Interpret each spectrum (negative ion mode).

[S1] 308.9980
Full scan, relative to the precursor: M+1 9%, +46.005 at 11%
strong (>30%): 204.9881 224.9967 [C5H3F6O3-]
medium (5-30%): 56.9663 220.9830 238.7997 248.9997
weak (<5%): 54.9498
Interpretation: Likely formula C6H5F7O2 ([M-H+HCOONa]-, ion C7H5F7NaO4-). Another ion of the same compound would help confirm this. Observed at 9.1 min. Collision energy 30.

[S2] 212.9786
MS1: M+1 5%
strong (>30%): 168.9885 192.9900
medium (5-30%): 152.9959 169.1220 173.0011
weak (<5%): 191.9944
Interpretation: [M-H]- of C4HF7O2: PFBA, O=C(O)C(F)(F)C(F)(F)C(F)(F)F. Observed at 9.2 min. Collision energy 30.

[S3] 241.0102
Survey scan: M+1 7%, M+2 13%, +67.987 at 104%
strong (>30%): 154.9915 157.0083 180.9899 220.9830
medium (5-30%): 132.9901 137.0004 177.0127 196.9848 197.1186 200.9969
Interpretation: Ion formula probably C6H4F7O2-. Observed at 9.2 min. Collision energy 30.

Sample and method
Organism: Homo sapiens
MS platform: Agilent 6545 QTOF
Strain: MDA-MB-231
Extract: 80% methanol
Genotype: KDM2B knockdown (shKDM2B)
Material: breast cancer cells
This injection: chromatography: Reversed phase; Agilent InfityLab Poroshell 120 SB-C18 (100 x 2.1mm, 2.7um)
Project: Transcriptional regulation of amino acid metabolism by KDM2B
